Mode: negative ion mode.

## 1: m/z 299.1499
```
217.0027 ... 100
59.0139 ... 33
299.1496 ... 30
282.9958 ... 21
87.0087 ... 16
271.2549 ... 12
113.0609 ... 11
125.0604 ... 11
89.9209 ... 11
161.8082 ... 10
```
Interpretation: Composition C15H23O6-; not identified further. Another ion of the same compound would help confirm this. The spectrum may be mixed. Eluted at 81 s. Collision energy 30.

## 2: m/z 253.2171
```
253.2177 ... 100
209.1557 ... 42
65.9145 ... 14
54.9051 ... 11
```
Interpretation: Composition C16H29O2-; not identified further. The spectrum may be mixed. Eluted at 81 s. Collision energy 30.

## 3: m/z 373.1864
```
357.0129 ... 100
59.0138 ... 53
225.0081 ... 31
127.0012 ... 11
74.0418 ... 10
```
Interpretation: Composition C18H29O8-; not identified further. This scan alone may not settle the call. Some main peaks are unassigned, so the spectrum may be mixed. The spectrum may be mixed. Eluted at 81 s. Collision energy 30.

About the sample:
Organism: Caenorhabditis elegans
Acquired on: Thermo Orbitrap ID-X Tribrid
Preparation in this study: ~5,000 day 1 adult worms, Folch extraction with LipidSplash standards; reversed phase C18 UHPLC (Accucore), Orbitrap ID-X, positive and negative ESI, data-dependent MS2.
Time: day 1 adult
Material: whole worms (day 1 adults)
Genotype: wild type
Medium: NGM plates with OP50, 51 mM NaCl
Method: negative mode lipidomics, C18
Study: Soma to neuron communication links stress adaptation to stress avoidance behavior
